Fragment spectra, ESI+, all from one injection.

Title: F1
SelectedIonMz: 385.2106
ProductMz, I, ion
121.064, 10, C8H9O+
147.065, 2, C6H11O4+
149.060, 6, C9H9O2+
156.077, 5, 
166.085, 2, 
220.134, 49, C13H18NO2+ loss of C9H11NO2
221.138, 7, 
235.120, 3, 
237.159, 40, C13H21N2O2+ loss of C9H8O2
238.160, 9, 
243.201, 3, 
293.992, 3, 
335.222, 2, 
360.257, 3, 
364.130, 3, 
365.261, 3, 
383.201, 16, 
385.211, 100, precursor
Assignment: Ion formula probably C22H29N2O4+. A better scan would help confirm this. Observed at 191 s.

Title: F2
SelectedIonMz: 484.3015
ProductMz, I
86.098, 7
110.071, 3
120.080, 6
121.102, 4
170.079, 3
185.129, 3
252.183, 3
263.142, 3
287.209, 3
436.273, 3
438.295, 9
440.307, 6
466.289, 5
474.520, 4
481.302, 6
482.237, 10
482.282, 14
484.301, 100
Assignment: Mass differences fit H2O to 466.289, CH2O2 to 438.295. By mass alone: 121.102 C9H13+, 120.080 C8H10N+. Possible markers: 120.080 (phenylalanine immonium). Observed at 191 s.

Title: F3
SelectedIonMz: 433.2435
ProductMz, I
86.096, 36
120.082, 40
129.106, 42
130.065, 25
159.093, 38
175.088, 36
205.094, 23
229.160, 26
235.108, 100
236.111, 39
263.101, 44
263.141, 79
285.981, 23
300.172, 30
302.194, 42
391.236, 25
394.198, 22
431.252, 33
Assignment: By mass alone: 130.065 C9H8N+, 120.082 C8H10N+, 86.096 C5H12N+. Possible markers: 130.065 (indole methylene), 120.082 (phenylalanine immonium), 86.096 (leucine or isoleucine immonium). Observed at 191 s.

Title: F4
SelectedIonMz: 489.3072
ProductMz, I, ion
86.097, 53, C5H12N+
116.070, 35, C5H10NO2+
120.080, 65, C8H10N+
173.132, 16, C13H17+
199.150, 13, 
199.182, 14, C11H23N2O+
227.174, 22, C12H23N2O2+
229.154, 48, C11H21N2O3+
233.164, 67, C14H21N2O+
261.160, 79, C15H21N2O2+
263.143, 29, C19H19O+
358.218, 18, C25H28NO+ loss of CH13N3O4
374.245, 100, C21H32N3O3+ loss of C5H9NO2
486.267, 21, 
487.206, 18, 
487.239, 16, 
487.344, 26, 
489.306, 94, precursor
Assignment: Ion formula probably C26H41N4O5+. Likely class: Polypeptides. Observed at 193 s.

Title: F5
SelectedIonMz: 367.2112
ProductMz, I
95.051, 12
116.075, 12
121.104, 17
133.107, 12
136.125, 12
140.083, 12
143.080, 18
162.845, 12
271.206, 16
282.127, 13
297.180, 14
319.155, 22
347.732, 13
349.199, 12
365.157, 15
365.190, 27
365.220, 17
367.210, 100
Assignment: Ion formula probably C18H32NaO6+. A better scan would help confirm this. Some main peaks are unassigned, so the spectrum may be mixed. Observed at 193 s.

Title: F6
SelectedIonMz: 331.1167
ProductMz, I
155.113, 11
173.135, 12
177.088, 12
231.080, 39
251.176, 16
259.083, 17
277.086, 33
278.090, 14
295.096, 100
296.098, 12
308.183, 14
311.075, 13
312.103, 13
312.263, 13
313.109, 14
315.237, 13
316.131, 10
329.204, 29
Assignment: Ion formula probably C18H19O6+. Observed at 195 s.

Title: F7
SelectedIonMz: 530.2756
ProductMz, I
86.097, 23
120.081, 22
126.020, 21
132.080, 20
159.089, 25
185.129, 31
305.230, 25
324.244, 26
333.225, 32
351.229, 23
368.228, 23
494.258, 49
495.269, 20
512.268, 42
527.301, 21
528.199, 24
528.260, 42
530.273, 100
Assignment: By mass alone: 120.081 C8H10N+, 86.097 C5H12N+. Possible markers: 120.081 (phenylalanine immonium), 86.097 (leucine or isoleucine immonium). Observed at 196 s.

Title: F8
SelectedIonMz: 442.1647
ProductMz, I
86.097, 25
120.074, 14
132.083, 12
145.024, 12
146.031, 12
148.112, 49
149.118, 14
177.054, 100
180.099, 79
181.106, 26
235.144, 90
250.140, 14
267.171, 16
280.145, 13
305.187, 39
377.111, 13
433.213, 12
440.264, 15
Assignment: By mass alone: 148.112 C10H14N+, 86.097 C5H12N+. Possible markers: 86.097 (leucine or isoleucine immonium). Observed at 197 s.

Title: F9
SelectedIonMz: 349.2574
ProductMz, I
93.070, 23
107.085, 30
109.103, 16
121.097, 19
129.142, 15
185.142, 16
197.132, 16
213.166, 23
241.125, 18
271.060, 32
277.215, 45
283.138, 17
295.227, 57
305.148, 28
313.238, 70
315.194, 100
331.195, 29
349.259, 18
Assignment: Ion formula probably C18H37O6+. A better scan would help confirm this. Some main peaks are unassigned, so the spectrum may be mixed. Observed at 200 s.

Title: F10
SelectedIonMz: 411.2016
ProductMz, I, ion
167.075, 14, 
235.060, 100, C12H11O5+ loss of C9H20O3
237.073, 15, 
261.167, 11, 
275.130, 17, C16H19O4+ loss of C5H12O4
291.123, 74, C16H19O5+ loss of C5H12O3
292.104, 9, 
292.127, 15, 
309.133, 23, C16H21O6+ loss of C5H10O2
312.181, 10, 
329.179, 14, 
373.267, 14, 
375.183, 30, C21H27O6+ loss of 2 H2O
393.195, 27, 
395.249, 12, 
409.218, 23, 
409.266, 13, 
411.199, 20, precursor
Assignment: Ion formula probably C21H31O8+. Observed at 201 s.

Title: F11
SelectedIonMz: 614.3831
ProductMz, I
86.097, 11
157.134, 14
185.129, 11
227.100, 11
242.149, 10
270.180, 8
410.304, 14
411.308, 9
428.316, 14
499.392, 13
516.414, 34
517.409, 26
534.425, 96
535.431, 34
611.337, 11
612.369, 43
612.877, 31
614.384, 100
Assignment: Mass differences fit SO3 to 534.425. By mass alone: 86.097 C5H12N+. Observed at 201 s.

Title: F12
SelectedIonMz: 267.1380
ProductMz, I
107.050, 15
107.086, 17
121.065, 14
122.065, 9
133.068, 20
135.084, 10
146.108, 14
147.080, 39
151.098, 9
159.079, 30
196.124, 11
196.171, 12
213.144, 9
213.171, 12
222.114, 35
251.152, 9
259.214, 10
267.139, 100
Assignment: Ion C18H19O2+, likely [M+H]+ of C18H18O2; structure open. Observed at 203 s.

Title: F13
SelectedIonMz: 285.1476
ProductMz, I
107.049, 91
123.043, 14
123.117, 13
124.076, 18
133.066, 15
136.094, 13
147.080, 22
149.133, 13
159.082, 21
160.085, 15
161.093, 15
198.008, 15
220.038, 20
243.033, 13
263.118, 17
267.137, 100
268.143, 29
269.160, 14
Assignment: Composition C18H21O3+; not identified further. Observed at 204 s.

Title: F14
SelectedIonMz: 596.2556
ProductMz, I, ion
86.098, 7, C5H12N+
126.022, 23, C2H8NO3S+
199.148, 12, C15H19+
208.064, 11, C7H14NO4S+
211.151, 7, C13H23S+
213.163, 13, C16H21+
227.140, 8, 
319.242, 7, C24H31+
337.253, 36, C24H33O+
338.251, 9, 
462.267, 100, 
463.271, 23, 
464.263, 11, C25H38NO7+ loss of CH8O3S2
478.261, 7, 
480.275, 44, 
481.283, 15, 
498.288, 37, C26H44NO6S+ loss of H2O4S
499.292, 11, 
Assignment: Tentatively 3-Sulfocholyltaurine, CC(CCC(=O)NCCS(=O)(=O)O)C1CCC2C3C(O)CC4CC(OS(=O)(=O)O)CCC4(C)C3CC(O)C12C or a related isomer (C26H45NO10S2, [M+H]+). Likely class: Steroids and steroid derivatives. Observed at 210 s.
Structure candidates for C26H45NO10S2 [M+H]+, most likely first: 3-Sulfocholyltaurine, CC(CCC(=O)NCCS(=O)(=O)O)C1CCC2C3C(O)CC4CC(OS(=O)(=O)O)CCC4(C)C3CC(O)C12C, p=0.17 | CC(CCC(=O)NCCS(=O)(=O)O)C1CCC2C3C(OS(=O)(=O)O)CC4CC(O)CCC4(C)C3CC(O)C12C, p=0.07 | CC(CCC(=O)NCCS(=O)(=O)O)C1CCC2C3C(OS(=O)(=O)O)C(O)C4CC(O)CCC4(C)C3CCC12C, p=0.03 | other, p=0.73

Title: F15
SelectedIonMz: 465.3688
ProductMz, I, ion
86.094, 4, 
143.084, 5, 
254.198, 4, 
271.209, 6, 
377.102, 4, 
411.290, 8, 
412.322, 4, C27H42NO2+ loss of 2 H2O + NH3
429.301, 4, 
430.286, 4, 
430.341, 9, 
445.301, 5, 
447.304, 6, 
448.287, 5, 
448.343, 86, C27H46NO4+ loss of NH3
449.346, 25, 
450.345, 7, 
463.250, 6, 
465.368, 100, precursor
Assignment: Ion formula probably C27H49N2O4+. Observed at 211 s.

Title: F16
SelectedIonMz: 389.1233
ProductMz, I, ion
121.073, 10, 
125.060, 21, C7H9O2+
149.058, 27, 
149.131, 11, 
173.130, 10, 
195.064, 39, C10H11O4+ loss of C10H10O4
203.067, 10, 
209.045, 10, C10H9O5+ loss of C10H12O3
311.092, 28, C18H15O5+ loss of C2H6O3
328.092, 11, C18H16O6+•
339.086, 9, C19H15O6+ loss of CH6O2
369.251, 10, 
371.114, 100, C20H19O7+ loss of H2O
372.114, 21, 
372.264, 12, 
373.123, 15, 
387.164, 12, 
387.210, 12, 
Assignment: Ion formula probably C20H21O8+. Observed at 212 s.

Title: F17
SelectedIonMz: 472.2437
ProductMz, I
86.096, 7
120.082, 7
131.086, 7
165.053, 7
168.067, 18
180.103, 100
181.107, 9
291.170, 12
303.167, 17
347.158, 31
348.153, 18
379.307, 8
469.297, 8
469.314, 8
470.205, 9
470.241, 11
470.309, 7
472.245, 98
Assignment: By mass alone: 131.086 C10H11+, 86.096 C5H12N+. Observed at 219 s.

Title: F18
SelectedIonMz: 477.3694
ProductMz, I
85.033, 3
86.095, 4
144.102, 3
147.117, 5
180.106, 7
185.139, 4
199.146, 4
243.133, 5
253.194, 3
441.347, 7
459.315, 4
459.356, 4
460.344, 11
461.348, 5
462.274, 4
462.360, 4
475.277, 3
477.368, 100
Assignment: Ion formula probably C28H49N2O4+. Observed at 220 s.

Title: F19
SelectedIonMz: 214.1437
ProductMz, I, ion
107.089, 5, 
108.083, 7, 
112.081, 5, 
113.063, 5, 
126.127, 21, C8H16N+ loss of C3H4O3
137.104, 6, 
139.111, 5, C9H15O+ loss of C2H5NO2
143.996, 10, 
144.979, 5, 
150.127, 8, C10H16N+ loss of CH2O2 + H2O
151.130, 6, 
156.141, 5, 
168.138, 74, C10H18NO+ loss of CH2O2
169.093, 6, 
169.134, 6, 
172.086, 6, 
177.091, 5, 
214.145, 100, precursor
Assignment: Ion C11H20NO3+, likely [M+H]+ of C11H19NO3; structure open. Likely class: Carboxylic acids and derivatives. Observed at 222 s.

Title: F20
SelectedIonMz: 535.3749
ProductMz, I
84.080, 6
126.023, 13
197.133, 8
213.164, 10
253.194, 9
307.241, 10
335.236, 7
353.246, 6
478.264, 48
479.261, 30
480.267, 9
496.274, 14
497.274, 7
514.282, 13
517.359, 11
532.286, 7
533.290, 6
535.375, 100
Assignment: Composition C30H51N2O6+; not identified further. A better scan would help confirm this. Observed at 223 s.

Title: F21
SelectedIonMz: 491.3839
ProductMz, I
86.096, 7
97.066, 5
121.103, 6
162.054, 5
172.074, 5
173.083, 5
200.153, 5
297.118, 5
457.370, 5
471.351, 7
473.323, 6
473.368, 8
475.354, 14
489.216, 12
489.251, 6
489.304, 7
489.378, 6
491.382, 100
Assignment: By mass alone: 86.096 C5H12N+. Possible markers: 86.096 (leucine or isoleucine immonium). Observed at 227 s.

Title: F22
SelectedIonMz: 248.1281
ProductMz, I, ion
82.059, 3, 
111.065, 4, 
121.071, 5, 
128.061, 4, C10H8+•
145.069, 5, 
156.072, 4, 
160.112, 9, C11H14N+ loss of C3H4O3
161.133, 4, C12H17+ loss of C2HNO3
184.113, 8, C13H14N+ loss of CH2O2 + H2O
201.163, 3, 
202.124, 33, C13H16NO+ loss of CH2O2
206.120, 8, 
220.115, 4, 
221.810, 5, 
229.163, 3, 
239.042, 3, 
240.149, 4, 
248.129, 100, precursor
Assignment: Ion C14H18NO3+, likely [M+H]+ of C14H17NO3; structure open. Observed at 228 s.

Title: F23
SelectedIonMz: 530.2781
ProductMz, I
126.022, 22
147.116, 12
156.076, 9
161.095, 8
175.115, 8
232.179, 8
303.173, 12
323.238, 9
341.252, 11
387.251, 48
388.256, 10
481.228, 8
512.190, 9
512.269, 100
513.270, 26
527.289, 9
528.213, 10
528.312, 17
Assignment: Mass differences fit H2O to 512.269. Observed at 232 s.

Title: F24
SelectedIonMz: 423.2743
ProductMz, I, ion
133.099, 11, 
157.095, 11, 
159.118, 16, C12H15+
161.128, 13, 
185.133, 14, C14H17+
213.160, 39, 
214.173, 11, C16H22+•
231.174, 16, C16H23O+ loss of C8H16O5
279.209, 17, 
315.193, 11, 
323.237, 11, C23H31O+ loss of CH8O5
341.246, 20, C23H33O2+ loss of CH6O4
369.239, 58, 
387.250, 100, C24H35O4+ loss of 2 H2O
388.254, 15, 
403.243, 12, 
405.265, 20, C24H37O5+ loss of H2O
423.276, 95, precursor
Assignment: Ion C24H39O6+, likely [M+H]+ of C24H38O6; structure open. Likely class: Steroids and steroid derivatives. Observed at 233 s.

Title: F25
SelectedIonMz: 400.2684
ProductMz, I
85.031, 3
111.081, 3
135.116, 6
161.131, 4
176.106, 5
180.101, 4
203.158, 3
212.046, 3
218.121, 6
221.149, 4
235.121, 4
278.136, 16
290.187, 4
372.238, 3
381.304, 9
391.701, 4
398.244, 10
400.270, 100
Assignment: Ion formula probably C21H38NO6+. A better scan would help confirm this. Observed at 235 s.

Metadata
Sample origin: Mus musculus
Instrument: maXis
Study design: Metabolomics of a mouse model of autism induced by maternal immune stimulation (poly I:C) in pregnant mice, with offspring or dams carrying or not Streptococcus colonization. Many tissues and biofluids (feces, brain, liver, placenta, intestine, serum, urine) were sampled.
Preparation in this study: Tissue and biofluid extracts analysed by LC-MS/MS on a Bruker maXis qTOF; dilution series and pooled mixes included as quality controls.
Material: cecum
Study: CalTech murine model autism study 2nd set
